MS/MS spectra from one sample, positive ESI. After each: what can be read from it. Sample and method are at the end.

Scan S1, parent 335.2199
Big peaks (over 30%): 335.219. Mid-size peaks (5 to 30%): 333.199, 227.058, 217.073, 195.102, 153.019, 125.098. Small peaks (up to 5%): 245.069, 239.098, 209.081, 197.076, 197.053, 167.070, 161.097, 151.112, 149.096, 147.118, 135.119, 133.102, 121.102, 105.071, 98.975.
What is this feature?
Best ion formula, uncertain: C18H32NaO4+. Elutes at 376 s.

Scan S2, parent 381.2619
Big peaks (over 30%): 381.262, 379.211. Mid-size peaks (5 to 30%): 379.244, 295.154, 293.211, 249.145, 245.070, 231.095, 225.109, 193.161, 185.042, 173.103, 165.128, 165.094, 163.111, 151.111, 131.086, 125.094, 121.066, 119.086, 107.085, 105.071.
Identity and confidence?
Small ions: 165.128 C11H17O+, 131.086 C10H11+, 119.086 C9H11+. Formula: undetermined. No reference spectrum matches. Elutes at 377 s.

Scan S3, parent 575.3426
Big peaks (over 30%): 415.233 [C21H35O8+ (loss of C8H16O3)], 387.239 [C20H35O7+ (loss of C9H16O4)], 369.228 [C20H33O6+], 245.138 [C12H21O5+], 227.128 [C12H19O4+], 189.113 [C9H17O4+], 171.102 [C9H15O3+], 125.097 [C8H13O+], 97.102 [C7H13+]. Mid-size peaks (5 to 30%): 573.304, 558.336, 557.332 [C29H49O10+ (loss of H2O)], 539.321, 416.238, 397.223 [C21H33O7+ (loss of C8H18O4)], 388.242, 370.231, 228.131, 172.106, 153.091 [C9H13O2+], 143.107 [C8H15O2+], 107.085 [C8H11+].
What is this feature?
Best ion formula, uncertain: C29H51O11+. Elutes at 378 s.

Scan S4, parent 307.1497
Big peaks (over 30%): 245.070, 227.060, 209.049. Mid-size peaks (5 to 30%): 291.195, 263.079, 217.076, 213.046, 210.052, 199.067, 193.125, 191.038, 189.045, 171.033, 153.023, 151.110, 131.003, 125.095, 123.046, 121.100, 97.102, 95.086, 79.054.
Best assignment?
Probably not a sample metabolite as such: calcium adduct ion, CaC12H29NO3S+. (p = 0.56). Elutes at 378 s.

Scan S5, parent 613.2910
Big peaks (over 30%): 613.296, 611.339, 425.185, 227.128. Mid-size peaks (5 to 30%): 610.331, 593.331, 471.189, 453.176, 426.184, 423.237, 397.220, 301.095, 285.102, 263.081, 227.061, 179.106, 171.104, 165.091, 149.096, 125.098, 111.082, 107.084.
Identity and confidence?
Small ions: 165.091 C10H13O2+, 149.096 C10H13O+. Formula: undetermined. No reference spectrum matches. Elutes at 379 s.

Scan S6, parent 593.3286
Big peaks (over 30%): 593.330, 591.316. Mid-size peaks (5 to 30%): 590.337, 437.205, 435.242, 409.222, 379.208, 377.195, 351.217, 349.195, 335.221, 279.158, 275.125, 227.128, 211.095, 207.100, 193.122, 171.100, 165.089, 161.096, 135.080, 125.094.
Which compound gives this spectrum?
Formula: undetermined. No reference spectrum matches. Elutes at 380 s.

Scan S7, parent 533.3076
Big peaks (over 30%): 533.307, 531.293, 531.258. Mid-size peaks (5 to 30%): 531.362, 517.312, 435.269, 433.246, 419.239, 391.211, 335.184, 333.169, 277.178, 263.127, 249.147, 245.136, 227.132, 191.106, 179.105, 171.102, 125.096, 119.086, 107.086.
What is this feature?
Small ions: 171.102 C9H15O3+, 119.086 C9H11+, 107.086 C8H11+. Formula: undetermined. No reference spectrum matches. Elutes at 380 s.

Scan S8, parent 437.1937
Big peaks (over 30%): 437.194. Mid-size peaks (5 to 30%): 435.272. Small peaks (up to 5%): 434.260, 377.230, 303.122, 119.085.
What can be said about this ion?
Best ion formula, uncertain: C24H30NaO6+. This scan alone may not settle the call. Elutes at 381 s.

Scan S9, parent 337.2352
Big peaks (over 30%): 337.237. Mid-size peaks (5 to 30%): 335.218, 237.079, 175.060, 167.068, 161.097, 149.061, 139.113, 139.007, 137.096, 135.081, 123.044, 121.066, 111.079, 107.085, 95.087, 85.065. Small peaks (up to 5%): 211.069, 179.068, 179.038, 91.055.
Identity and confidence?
Small ions: 137.096 C9H13O+, 135.081 C9H11O+, 107.085 C8H11+, 85.065 C5H9O+. Formula: undetermined. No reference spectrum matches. Elutes at 382 s.

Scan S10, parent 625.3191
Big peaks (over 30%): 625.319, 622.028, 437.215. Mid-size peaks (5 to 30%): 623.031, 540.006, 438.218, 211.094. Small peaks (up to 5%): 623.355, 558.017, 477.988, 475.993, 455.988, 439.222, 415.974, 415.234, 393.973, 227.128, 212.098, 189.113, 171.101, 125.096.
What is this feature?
Composition C30H50NaO12+; not identified further. Elutes at 382 s.

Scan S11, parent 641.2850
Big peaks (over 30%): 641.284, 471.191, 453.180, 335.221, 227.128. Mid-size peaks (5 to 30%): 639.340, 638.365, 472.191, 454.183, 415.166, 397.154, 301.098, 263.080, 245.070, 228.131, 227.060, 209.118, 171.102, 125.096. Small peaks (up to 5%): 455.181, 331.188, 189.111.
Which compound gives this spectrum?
Small ions: 171.102 C9H15O3+, 125.096 C8H13O+. Formula: undetermined. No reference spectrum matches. Elutes at 384 s.

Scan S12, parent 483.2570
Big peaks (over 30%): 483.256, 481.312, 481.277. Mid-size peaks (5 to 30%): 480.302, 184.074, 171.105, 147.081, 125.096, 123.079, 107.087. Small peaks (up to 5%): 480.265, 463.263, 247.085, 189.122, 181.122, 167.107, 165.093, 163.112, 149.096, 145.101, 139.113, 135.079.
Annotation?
Composition C23H40NaO9+; not identified further. This scan alone may not settle the call. Elutes at 385 s.

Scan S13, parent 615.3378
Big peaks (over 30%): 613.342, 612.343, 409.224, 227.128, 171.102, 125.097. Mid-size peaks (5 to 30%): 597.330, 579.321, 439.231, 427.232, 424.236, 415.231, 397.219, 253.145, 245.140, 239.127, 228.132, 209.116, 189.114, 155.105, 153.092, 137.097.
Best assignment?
Small ions: 171.102 C9H15O3+, 153.092 C9H13O2+, 137.097 C9H13O+. Formula: undetermined. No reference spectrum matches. Elutes at 389 s.

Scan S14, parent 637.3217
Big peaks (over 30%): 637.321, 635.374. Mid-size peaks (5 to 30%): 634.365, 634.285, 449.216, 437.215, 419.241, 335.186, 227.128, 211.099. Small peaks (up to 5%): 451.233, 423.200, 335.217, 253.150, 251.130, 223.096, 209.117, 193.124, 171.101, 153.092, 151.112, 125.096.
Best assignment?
Small ions: 153.092 C9H13O2+, 151.112 C10H15O+. Formula: undetermined. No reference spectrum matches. Elutes at 390 s.

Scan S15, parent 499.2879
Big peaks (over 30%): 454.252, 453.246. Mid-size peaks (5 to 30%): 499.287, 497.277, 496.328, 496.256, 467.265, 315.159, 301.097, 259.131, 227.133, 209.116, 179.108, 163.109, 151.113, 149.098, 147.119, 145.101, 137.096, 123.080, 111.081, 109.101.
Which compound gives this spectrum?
Neutral losses: C2H6O to 453.246. Small ions: 137.096 C9H13O+, 111.081 C7H11O+. Formula: undetermined. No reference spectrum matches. Elutes at 390 s.

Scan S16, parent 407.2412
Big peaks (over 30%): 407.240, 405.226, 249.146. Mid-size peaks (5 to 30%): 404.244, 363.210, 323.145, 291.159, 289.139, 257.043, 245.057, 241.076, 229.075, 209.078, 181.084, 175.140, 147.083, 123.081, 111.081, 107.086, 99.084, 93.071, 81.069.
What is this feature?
Best ion formula, uncertain: C21H36NaO6+. Elutes at 391 s.

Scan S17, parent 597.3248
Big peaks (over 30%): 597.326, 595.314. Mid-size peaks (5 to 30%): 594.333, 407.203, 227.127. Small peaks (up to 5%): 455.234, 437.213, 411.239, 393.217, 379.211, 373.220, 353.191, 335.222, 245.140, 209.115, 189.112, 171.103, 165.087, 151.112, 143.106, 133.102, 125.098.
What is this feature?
Best ion formula, uncertain: C29H50NaO11+. Another ion of the same compound would help confirm this. Elutes at 391 s.

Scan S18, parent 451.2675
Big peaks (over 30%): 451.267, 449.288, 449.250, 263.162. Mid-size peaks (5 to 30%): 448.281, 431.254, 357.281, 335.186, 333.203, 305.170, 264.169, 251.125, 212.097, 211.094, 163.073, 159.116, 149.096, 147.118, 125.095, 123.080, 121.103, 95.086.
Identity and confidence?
Small ions: 95.086 C7H11+. Formula: undetermined. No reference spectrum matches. Elutes at 393 s.

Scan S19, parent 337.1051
Big peaks (over 30%): 337.105 [C18H18NaO5+ precursor]. Mid-size peaks (5 to 30%): 149.060 [C9H9O2+ (*CCOC(=O)c1ccccc1)], 105.034 [C7H5O+ benzoyl]. Small peaks (up to 5%): 335.218, 267.054, 249.046, 216.023, 215.024, 197.011, 180.004, 179.002, 161.995, 160.991, 150.062, 123.083, 106.037.
What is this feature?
[M+Na]+ of C18H18O5, probably Diethylene glycol dibenzoate, O=C(OCCOCCOC(=O)c1ccccc1)c1ccccc1. Class: Benzene and substituted derivatives. (p = 0.87). Elutes at 395 s.
Chance of each structure for C18H18O5 [M+Na]+: Diethylene glycol dibenzoate, O=C(OCCOCCOC(=O)c1ccccc1)c1ccccc1, p=0.87; something else, p=0.13

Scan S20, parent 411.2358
Big peaks (over 30%): 411.236 [C20H36NaO7+ precursor]. Mid-size peaks (5 to 30%): 409.259, 409.221, 267.123, 257.048, 245.070, 211.095 [C9H16NaO4+], 201.150 [C11H21O3+], 193.122 [C12H17O2+], 157.102 [C12H13+], 151.112 [C10H15O+], 135.116 [C10H15+], 127.111, 125.098, 109.103. Small peaks (up to 5%): 409.088, 267.090, 165.089 [C8H14NaO2+], 153.090, 145.101 [C11H13+], 119.086 [C9H11+], 111.081 [C7H11O+].
Annotation?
Best ion formula, uncertain: C20H36NaO7+. Elutes at 399 s.

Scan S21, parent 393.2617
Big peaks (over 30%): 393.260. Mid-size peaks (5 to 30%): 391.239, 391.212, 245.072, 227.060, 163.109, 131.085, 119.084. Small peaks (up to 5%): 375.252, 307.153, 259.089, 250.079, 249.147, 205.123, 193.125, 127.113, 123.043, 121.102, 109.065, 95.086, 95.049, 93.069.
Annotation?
Best ion formula, uncertain: C21H38NaO5+. This spectrum alone may not be enough to confirm it. Elutes at 400 s.

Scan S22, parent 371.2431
Big peaks (over 30%): 171.102 [C9H15O3+], 125.096 [C8H13O+], 107.087, 97.102 [C7H13+]. Mid-size peaks (5 to 30%): 227.131, 227.062, 209.044, 189.113 [C9H17O4+ (loss of C11H18O2)], 172.106, 153.093, 143.108, 139.077, 137.098, 135.077, 127.112 [C8H15O+], 126.101, 109.101 [C8H13+], 105.069 [C8H9+], 95.088, 83.086 [C6H11+], 81.069 [C6H9+], 79.055 [C6H7+].
What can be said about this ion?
Ion C20H35O6+, likely [M+H]+ of C20H34O6; structure open. This scan alone may not settle the call. (p = 0.76). Elutes at 402 s.

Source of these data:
Species: Homo sapiens
Acquired on: maXis
Preparation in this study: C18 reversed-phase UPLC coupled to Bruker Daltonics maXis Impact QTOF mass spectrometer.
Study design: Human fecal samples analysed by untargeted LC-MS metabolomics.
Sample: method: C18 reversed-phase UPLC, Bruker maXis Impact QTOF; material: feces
Project: ONR - Human- QTOF
Repository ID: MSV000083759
